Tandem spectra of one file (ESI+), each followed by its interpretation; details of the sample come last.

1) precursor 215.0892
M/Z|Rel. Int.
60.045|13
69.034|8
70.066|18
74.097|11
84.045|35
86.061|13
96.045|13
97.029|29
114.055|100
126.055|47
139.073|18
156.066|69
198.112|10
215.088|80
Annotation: Low-mass fragments fit 156.066 C7H10NO3+, 96.045 C5H6NO+, 86.061 C4H8NO+, 84.045 C4H6NO+, 70.066 C4H8N+, 60.045 C2H6NO+. Observed at 1.0 min.

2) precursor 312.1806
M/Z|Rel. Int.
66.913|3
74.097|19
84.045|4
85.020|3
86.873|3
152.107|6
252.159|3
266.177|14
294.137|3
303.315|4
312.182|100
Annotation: Tentative composition C16H26NO5+. Observed at 1.1 min.
Peak assignments: 74.097: C4H12N+ | 84.045: C4H6NO+ | 152.107: C9H14NO+ | 252.159: C14H22NO3+ (loss of C2H4O2) | 312.182: C16H26NO5+ (precursor)

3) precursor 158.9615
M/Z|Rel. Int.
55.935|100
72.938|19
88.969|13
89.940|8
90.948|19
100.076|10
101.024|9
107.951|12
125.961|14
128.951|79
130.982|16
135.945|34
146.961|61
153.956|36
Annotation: Likely inorganic or metal-containing ion. Observed at 0.9 min.

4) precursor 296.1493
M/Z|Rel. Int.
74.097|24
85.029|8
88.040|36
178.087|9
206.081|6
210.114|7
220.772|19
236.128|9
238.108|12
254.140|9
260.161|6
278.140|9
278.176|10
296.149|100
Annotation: Ion C15H22NO5+, likely [M+H]+ of C15H21NO5; structure open. Observed at 1.1 min.
Peak assignments: 74.097: C4H12N+ | 85.029: C4H5O2+ | 88.040: C3H6NO2+ | 178.087: C10H12NO2+ | 206.081: C11H12NO3+ (loss of C4H10O2) | 210.114: C11H16NO3+ (loss of C4H6O2) | 238.108: C12H16NO4+ (loss of C3H6O) | 254.140: C13H20NO4+ (loss of C2H2O) | 278.140: C15H20NO4+ (loss of H2O) | 296.149: C15H22NO5+ (precursor)

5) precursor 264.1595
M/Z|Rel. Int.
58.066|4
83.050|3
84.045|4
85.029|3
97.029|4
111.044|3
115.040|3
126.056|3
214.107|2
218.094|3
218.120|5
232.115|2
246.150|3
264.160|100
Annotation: Ion C15H22NO3+, likely [M+H]+ of C15H21NO3; structure open. Observed at 0.9 min.
Peak assignments: 58.066: C3H8N+ | 83.050: C5H7O+ | 84.045: C4H6NO+ | 85.029: C4H5O2+ | 97.029: C5H5O2+ | 111.044: C6H7O2+ | 115.040: C5H7O3+ | 126.056: C6H8NO2+ | 218.094: C13H14O3+• | 246.150: C15H20NO2+ (loss of H2O) | 264.160: C15H22NO3+ (precursor)

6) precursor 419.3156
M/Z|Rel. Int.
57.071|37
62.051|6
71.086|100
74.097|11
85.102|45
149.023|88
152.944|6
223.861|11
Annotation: Ion C26H43O4+, likely [M+H]+ of C26H42O4; structure open. Class: Benzene and substituted derivatives. Observed at 1.1 min.
Ranked candidates for C26H42O4 [M+H]+: Diisononyl phthalate, CC(C)CCCCCCOC(=O)c1ccccc1C(=O)OCCCCCCC(C)C 0.30 | Bis(3,5,5-trimethylhexyl) phthalate, CC(CCOC(=O)c1ccccc1C(=O)OCCC(C)CC(C)(C)C)CC(C)(C)C 0.05 | bis(2,4-dimethylheptyl) benzene-1,2-dicarboxylate, CCCC(C)CC(C)COC(=O)c1ccccc1C(=O)OCC(C)CC(C)CCC 0.03 | none of these 0.62
Peak assignments: 57.071: C4H9+ | 71.086: C5H11+ | 85.102: C6H13+ | 149.023: C8H5O3+

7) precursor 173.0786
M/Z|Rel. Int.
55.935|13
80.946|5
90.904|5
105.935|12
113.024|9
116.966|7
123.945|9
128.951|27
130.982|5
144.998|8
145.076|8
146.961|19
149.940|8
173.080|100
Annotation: Tentative composition C6H14NaO4+. This ion alone may not settle the call. Observed at 0.9 min.

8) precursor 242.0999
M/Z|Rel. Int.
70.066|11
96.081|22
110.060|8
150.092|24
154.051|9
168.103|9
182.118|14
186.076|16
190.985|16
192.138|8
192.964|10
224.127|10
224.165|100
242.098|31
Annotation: The ion is C9H17NNaO5+. This ion alone may not settle the call. Observed at 1.0 min.

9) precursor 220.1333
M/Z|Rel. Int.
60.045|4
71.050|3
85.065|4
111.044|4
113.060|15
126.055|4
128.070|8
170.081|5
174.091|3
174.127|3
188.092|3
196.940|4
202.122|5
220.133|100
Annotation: Tentative composition C13H18NO2+. Observed at 1.2 min.
Peak assignments: 60.045: C2H6NO+ | 71.050: C4H7O+ | 85.065: C5H9O+ | 111.044: C6H7O2+ | 113.060: C6H9O2+ | 126.055: C6H8NO2+ (loss of C7H10) | 128.070: C6H10NO2+ (loss of C7H8) | 174.091: C11H12NO+ (loss of C2H6O) | 202.122: C13H16NO+ (loss of H2O) | 220.133: C13H18NO2+ (precursor)

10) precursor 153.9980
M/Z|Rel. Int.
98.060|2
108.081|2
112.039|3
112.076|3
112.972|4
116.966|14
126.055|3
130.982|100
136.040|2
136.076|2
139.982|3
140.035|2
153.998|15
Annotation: Likely inorganic or metal-containing ion. Observed at 1.0 min.

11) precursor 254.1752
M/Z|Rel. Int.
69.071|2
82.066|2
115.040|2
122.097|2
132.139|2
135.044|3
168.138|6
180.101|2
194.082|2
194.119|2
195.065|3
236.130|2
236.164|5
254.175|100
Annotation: Tentative composition C14H24NO3+. Observed at 1.0 min.
Ranked candidates for C14H23NO3 [M+H]+: 1-(2,5-dimethoxyphenyl)-2-(propan-2-ylamino)propan-1-ol, COc1ccc(OC)c(C(O)C(C)NC(C)C)c1 0.17 | none of these 0.83
Peak assignments: 69.071: C5H9+ | 82.066: C5H8N+ | 122.097: C8H12N+ | 132.139: C7H18NO+ | 135.044: C8H7O2+ | 168.138: C10H18NO+ (loss of C4H6O2) | 180.101: C10H14NO2+ (loss of C4H10O) | 194.119: C11H16NO2+ (loss of C3H8O) | 236.164: C14H22NO2+ (loss of H2O) | 254.175: C14H24NO3+ (precursor)

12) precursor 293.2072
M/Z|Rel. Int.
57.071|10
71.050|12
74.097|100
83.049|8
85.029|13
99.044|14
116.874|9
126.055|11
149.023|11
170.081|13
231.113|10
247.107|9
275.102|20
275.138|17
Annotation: Tentative composition C13H29N2O5+. This ion alone may not settle the call. Observed at 1.1 min.
Peak assignments: 57.071: C4H9+ | 71.050: C4H7O+ | 74.097: C4H12N+ | 83.049: C5H7O+ | 85.029: C4H5O2+ | 99.044: C5H7O2+ | 126.055: C6H8NO2+

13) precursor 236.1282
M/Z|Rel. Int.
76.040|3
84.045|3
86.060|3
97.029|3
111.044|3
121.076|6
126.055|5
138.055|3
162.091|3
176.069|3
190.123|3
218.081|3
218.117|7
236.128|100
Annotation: Tentative composition C13H18NO3+. Observed at 1.0 min.
Peak assignments: 76.040: C2H6NO2+ | 84.045: C4H6NO+ | 86.060: C4H8NO+ | 97.029: C5H5O2+ | 111.044: C6H7O2+ | 126.055: C6H8NO2+ | 138.055: C7H8NO2+ (loss of C6H10O) | 162.091: C10H12NO+ (loss of C3H6O2) | 190.123: C12H16NO+ (loss of CH2O2) | 236.128: C13H18NO3+ (precursor)

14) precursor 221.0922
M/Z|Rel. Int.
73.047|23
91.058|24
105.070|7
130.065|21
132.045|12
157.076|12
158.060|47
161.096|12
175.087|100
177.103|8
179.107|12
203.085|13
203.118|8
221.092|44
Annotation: Ion C11H13N2O3+, likely [M+H]+ of C11H12N2O3; structure open. Observed at 1.3 min.
Ranked candidates for C11H12N2O3 [M+H]+: Oxindolylalanine, NC(CC1C(=O)Nc2ccccc21)C(=O)O 0.47 | O=C(O)C1CC2c3ccccc3NOC2N1 0.04 | none of these 0.49
Peak assignments: 105.070: C8H9+ | 130.065: C9H8N+ (loss of C2H5NO3) | 132.045: C8H6NO+ (loss of C3H7NO2) | 157.076: C10H9N2+ (loss of CH2O2 + H2O) | 158.060: C10H8NO+ (loss of CH5NO2) | 175.087: C10H11N2O+ (loss of CH2O2) | 177.103: C10H13N2O+ (loss of CO2) | 221.092: C11H13N2O3+ (precursor)

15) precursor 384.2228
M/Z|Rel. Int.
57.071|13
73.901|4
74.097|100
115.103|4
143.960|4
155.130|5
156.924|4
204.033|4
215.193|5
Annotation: Tentative composition C16H34NO9+. This ion alone may not settle the call. Observed at 1.2 min.
Peak assignments: 57.071: C4H9+ | 74.097: C4H12N+

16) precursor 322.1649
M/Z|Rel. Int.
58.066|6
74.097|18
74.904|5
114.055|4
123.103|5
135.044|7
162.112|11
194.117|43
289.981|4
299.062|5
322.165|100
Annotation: Tentative composition C17H24NO5+. Observed at 1.1 min.
Peak assignments: 58.066: C3H8N+ | 74.097: C4H12N+ | 114.055: C5H8NO2+ | 135.044: C8H7O2+ | 162.112: C7H16NO3+ | 194.117: C11H16NO2+ | 322.165: C17H24NO5+ (precursor)

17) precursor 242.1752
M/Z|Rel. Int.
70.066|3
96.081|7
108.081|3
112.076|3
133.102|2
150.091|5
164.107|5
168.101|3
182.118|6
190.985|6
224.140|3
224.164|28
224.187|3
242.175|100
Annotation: Ion C13H24NO3+, likely [M+H]+ of C13H23NO3; structure open. Observed at 1.0 min.

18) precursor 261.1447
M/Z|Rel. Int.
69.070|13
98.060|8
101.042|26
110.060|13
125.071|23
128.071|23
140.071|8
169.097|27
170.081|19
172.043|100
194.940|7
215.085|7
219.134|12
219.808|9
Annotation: Tentative composition C11H21N2O5+. Observed at 1.1 min.
Peak assignments: 69.070: C5H9+ | 98.060: C5H8NO+ | 110.060: C6H8NO+ | 125.071: C6H9N2O+ | 128.071: C6H10NO2+ | 140.071: C7H10NO2+ | 169.097: C8H13N2O2+ (loss of C3H8O3) | 170.081: C8H12NO3+ (loss of C3H9NO2) | 219.134: C9H19N2O4+ (loss of C2H2O)

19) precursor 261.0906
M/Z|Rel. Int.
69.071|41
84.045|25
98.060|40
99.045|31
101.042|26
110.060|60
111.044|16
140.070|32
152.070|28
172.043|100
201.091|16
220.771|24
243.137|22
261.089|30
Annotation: Tentative composition C10H17N2O4S+. Observed at 0.9 min.
Peak assignments: 69.071: C5H9+ | 84.045: C4H6NO+ | 98.060: C5H8NO+ | 99.045: C5H7O2+ | 101.042: C5H9S+ | 110.060: C6H8NO+ | 111.044: C6H7O2+ | 140.070: C7H10NO2+ | 152.070: C8H10NO2+ | 172.043: C7H10NO2S+ (loss of C3H7NO2) | 261.089: C10H17N2O4S+ (precursor)

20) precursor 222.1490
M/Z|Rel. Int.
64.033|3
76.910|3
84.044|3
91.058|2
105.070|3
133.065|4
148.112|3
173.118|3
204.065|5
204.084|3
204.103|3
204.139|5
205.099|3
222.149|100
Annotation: Tentative composition C13H20NO2+. Observed at 1.0 min.

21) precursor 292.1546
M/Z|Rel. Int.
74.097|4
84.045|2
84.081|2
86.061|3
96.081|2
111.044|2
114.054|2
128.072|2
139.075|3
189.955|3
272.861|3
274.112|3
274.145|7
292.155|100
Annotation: Tentative composition C16H22NO4+. Observed at 1.0 min.
Peak assignments: 74.097: C4H12N+ | 84.045: C4H6NO+ | 84.081: C5H10N+ | 86.061: C4H8NO+ | 96.081: C6H10N+ | 111.044: C6H7O2+ | 114.054: C5H8NO2+ | 139.075: C8H11O2+ | 274.145: C16H20NO3+ (loss of H2O) | 292.155: C16H22NO4+ (precursor)

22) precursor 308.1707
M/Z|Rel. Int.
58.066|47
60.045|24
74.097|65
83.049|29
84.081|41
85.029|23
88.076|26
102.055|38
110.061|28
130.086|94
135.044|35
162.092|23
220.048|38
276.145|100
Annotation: Tentative composition C13H26NO7+. Observed at 0.9 min.
Peak assignments: 58.066: C3H8N+ | 60.045: C2H6NO+ | 74.097: C4H12N+ | 83.049: C5H7O+ | 84.081: C5H10N+ | 85.029: C4H5O2+ | 88.076: C4H10NO+ | 102.055: C4H8NO2+ | 110.061: C6H8NO+ | 130.086: C6H12NO2+ | 135.044: C8H7O2+ | 162.092: C10H12NO+ | 276.145: C12H22NO6+ (loss of CH4O)

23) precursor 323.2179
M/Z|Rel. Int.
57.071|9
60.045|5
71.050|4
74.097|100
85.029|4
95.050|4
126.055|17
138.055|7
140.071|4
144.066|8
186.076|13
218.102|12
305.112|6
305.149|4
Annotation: Low-mass fragments fit 74.097 C4H12N+. Ranked ion formulas (unconfirmed): C14H31N2O6+, score 0.21. Observed at 0.9 min.

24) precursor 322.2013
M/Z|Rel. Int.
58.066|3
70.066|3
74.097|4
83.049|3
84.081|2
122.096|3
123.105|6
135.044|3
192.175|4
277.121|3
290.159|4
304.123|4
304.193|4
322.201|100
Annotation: Tentative composition C18H28NO4+. Observed at 1.3 min.
Peak assignments: 58.066: C3H8N+ | 70.066: C4H8N+ | 74.097: C4H12N+ | 83.049: C5H7O+ | 84.081: C5H10N+ | 122.096: C8H12N+ | 135.044: C8H7O2+ | 192.175: C13H22N+ | 322.201: C18H28NO4+ (precursor)

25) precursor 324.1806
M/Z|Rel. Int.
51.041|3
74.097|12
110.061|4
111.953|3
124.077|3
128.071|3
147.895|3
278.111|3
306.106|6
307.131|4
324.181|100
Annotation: Tentative composition C17H26NO5+. This scan alone may not settle the call. Observed at 1.2 min.
Peak assignments: 74.097: C4H12N+ | 110.061: C6H8NO+ | 124.077: C7H10NO+ | 128.071: C6H10NO2+ | 324.181: C17H26NO5+ (precursor)

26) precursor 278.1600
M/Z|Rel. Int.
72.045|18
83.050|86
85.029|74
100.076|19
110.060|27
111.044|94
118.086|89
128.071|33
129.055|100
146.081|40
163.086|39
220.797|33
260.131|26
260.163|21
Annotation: Tentative composition C12H24NO6+. Observed at 1.2 min.
Peak assignments: 72.045: C3H6NO+ | 83.050: C5H7O+ | 85.029: C4H5O2+ | 100.076: C5H10NO+ | 110.060: C6H8NO+ | 111.044: C6H7O2+ | 118.086: C5H12NO2+ | 128.071: C6H10NO2+ | 129.055: C6H9O3+ | 146.081: C6H12NO3+

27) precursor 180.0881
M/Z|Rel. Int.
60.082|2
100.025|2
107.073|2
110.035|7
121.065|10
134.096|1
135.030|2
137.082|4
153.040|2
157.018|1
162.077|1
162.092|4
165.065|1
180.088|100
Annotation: Ion C7H10N5O+, likely [M+H]+ of C7H9N5O; structure open. Observed at 0.9 min.

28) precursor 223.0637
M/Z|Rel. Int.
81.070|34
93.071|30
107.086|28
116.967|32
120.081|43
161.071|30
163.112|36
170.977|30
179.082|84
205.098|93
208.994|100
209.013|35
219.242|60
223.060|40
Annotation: Low-mass fragments fit 161.071 C9H9N2O+, 120.081 C8H10N+, 107.086 C8H11+, 81.070 C6H9+. Observed at 1.2 min.

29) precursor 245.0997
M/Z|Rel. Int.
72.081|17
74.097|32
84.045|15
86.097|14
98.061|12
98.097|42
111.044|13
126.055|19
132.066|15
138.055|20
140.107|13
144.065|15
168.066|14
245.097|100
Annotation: Low-mass fragments fit 168.066 C8H10NO3+, 140.107 C8H14NO+, 126.055 C6H8NO2+, 98.097 C6H12N+, 86.097 C5H12N+, 84.045 C4H6NO+, 74.097 C4H12N+, 72.081 C4H10N+. Observed at 0.9 min.

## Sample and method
Source given for the study: environmental samples
MS platform: Q Exactive HF
Preparation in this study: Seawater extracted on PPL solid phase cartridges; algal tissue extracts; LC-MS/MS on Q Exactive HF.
Sample: water position: Benthos; setting: kelp forest site 1; extract: PPL solid phase extraction; material: seawater dissolved organic matter
Dataset: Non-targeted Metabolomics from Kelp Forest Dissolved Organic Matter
